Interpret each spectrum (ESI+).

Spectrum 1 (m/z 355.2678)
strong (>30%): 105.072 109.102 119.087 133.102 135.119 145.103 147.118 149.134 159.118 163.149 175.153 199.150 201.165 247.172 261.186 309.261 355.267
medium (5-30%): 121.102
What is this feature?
Mass differences fit CH2O2 to 309.261. By mass alone: 163.149 C12H19+, 133.102 C10H13+, 121.102 C9H13+, 109.102 C8H13+. It comes off at 7.8 min.

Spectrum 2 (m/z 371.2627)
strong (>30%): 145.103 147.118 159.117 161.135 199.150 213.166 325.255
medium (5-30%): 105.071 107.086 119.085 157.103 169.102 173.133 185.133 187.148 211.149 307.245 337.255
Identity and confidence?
Mass differences fit CH2O2 to 325.255, CH2O2 + H2O to 307.245. By mass alone: 159.117 C12H15+, 107.086 C8H11+. It comes off at 7.9 min.

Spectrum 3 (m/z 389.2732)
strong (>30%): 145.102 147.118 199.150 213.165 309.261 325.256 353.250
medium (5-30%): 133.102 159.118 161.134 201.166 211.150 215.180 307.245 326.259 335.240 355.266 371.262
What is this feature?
Mass differences fit H2O to 371.262, 2 H2O to 353.250, 3 H2O to 335.240, CH2O2 + H2O to 325.256. By mass alone: 133.102 C10H13+. Formula candidates: C21H41O4S+ (92% of fragment height). It comes off at 7.9 min.

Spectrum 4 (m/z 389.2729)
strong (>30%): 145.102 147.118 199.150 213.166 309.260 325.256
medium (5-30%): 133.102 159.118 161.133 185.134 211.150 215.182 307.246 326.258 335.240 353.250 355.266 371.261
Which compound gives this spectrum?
Mass differences fit H2O to 371.261, 2 H2O to 353.250, 3 H2O to 335.240, CH2O2 + H2O to 325.256. By mass alone: 133.102 C10H13+. Formula candidates: C21H41O4S+ (96% of fragment height). It comes off at 8.0 min.

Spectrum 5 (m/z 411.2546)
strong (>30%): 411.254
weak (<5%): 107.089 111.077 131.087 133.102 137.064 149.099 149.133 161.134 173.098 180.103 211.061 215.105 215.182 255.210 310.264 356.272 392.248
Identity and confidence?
Tentative composition C24H36NaO4+. This scan alone may not settle the call. It comes off at 8.0 min.

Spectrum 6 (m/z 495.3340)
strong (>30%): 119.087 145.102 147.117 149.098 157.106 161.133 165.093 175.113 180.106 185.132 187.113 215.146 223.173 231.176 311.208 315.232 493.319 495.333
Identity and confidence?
By mass alone: 161.133 C12H17+, 147.117 C11H15+, 145.102 C11H13+. It comes off at 8.0 min.

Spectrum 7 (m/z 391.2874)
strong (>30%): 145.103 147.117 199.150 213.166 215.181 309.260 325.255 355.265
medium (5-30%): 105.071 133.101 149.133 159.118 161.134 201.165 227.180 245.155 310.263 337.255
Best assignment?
Mass differences fit 2 H2O to 355.265, 3 H2O to 337.255. Assigned ions: 355.265 C24H35O2+, 337.255 C24H33O+, 215.181 C16H23+, 147.117 C11H15+. [M+H]+ of C24H38O4; best candidate, uncertain: 12-Ketolithocholic acid, CC(CCC(=O)O)C1CCC2C3CCC4CC(O)CCC4(C)C3CC(=O)C12C. Likely class: Steroids and steroid derivatives. It comes off at 8.0 min.
Structure candidates for C24H38O4 [M+H]+, most likely first: 12-Ketolithocholic acid, CC(CCC(=O)O)C1CCC2C3CCC4CC(O)CCC4(C)C3CC(=O)C12C 55%; CC(CC(O)C(=O)O)C1CCC2C3CCC4CCCCC4(C)C3CC(=O)C12C 5%; 7beta-Hydroxy-12-oxo-5beta-cholan-24-oic Acid, CC(CCC(=O)O)C1CCC2C3C(O)CC4CCCCC4(C)C3CC(=O)C12C 4%; none of these 36%

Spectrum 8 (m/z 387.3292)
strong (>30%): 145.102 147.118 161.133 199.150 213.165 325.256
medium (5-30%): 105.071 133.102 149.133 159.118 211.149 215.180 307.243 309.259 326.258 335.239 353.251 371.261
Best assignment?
Tentative composition C26H43O2+. This scan alone may not settle the call. It comes off at 8.0 min.

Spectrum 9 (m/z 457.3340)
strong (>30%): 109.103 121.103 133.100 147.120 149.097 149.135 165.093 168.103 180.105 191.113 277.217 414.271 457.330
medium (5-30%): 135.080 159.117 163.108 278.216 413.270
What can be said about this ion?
Tentative composition C29H45O4+. This scan alone may not settle the call. Some main peaks are unassigned, so the spectrum may be mixed. It comes off at 8.0 min.

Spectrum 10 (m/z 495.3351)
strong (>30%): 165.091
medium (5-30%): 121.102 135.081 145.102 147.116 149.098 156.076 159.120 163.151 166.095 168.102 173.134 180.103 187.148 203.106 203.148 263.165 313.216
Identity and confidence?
By mass alone: 145.102 C11H13+, 121.102 C9H13+. It comes off at 8.1 min.

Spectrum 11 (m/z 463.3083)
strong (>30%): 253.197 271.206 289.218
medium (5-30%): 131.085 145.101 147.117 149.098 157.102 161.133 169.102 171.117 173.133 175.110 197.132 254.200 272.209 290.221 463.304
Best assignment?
Likely formula C27H42O6 ([M+H]+, ion C27H43O6+). It comes off at 8.1 min.

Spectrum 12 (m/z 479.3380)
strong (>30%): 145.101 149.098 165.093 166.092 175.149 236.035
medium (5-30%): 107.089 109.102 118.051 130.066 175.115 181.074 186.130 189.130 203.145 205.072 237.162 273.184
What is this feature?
Fragments: 273.184 C18H25O2+, 237.162 C18H21+, 205.072 C8H13O6+, 175.149 C13H19+, 145.101 C11H13+, 109.102 C8H13+. Tentative composition C28H47O6+. It comes off at 8.1 min.

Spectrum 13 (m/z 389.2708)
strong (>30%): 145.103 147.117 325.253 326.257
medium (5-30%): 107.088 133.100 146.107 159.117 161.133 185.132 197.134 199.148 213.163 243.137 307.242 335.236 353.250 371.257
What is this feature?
Mass differences fit 2 H2O to 353.250, 3 H2O to 335.236, CH2O2 + H2O to 325.253. [M+H]+ of C24H36O4; best candidate, uncertain: 3,12-Diketocholanic acid, CC(CCC(=O)O)C1CCC2C3CCC4CC(=O)CCC4(C)C3CC(=O)C12C. Likely class: Steroids and steroid derivatives. It comes off at 8.2 min.
Structure candidates for C24H36O4 [M+H]+, most likely first: 3,12-Diketocholanic acid, CC(CCC(=O)O)C1CCC2C3CCC4CC(=O)CCC4(C)C3CC(=O)C12C 68%; 7,12-Dioxo-5beta-cholan-24-oic acid, CC(CCC(=O)O)C1CCC2C3C(=O)CC4CCCCC4(C)C3CC(=O)C12C 3%; none of these 29%

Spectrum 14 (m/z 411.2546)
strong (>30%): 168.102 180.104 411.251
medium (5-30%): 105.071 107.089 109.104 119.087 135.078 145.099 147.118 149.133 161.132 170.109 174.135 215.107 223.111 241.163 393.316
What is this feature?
Tentative composition C24H36NaO4+. This ion alone may not settle the call. Some main peaks are unassigned, so the spectrum may be mixed. It comes off at 8.2 min.

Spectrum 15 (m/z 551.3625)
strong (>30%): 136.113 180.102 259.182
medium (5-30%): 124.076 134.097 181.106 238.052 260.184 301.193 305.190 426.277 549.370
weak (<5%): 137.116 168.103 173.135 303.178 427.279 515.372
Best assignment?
By mass alone: 136.113 C9H14N+, 134.097 C9H12N+. It comes off at 8.2 min.

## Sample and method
Listed for the study as a whole: Homo sapiens, Rattus norvegicus
Mass spectrometer: maXis
Preparation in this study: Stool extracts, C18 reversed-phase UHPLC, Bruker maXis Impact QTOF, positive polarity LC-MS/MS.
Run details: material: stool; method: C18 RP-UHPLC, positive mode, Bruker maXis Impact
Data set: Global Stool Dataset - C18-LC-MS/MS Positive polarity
Tags: Stool
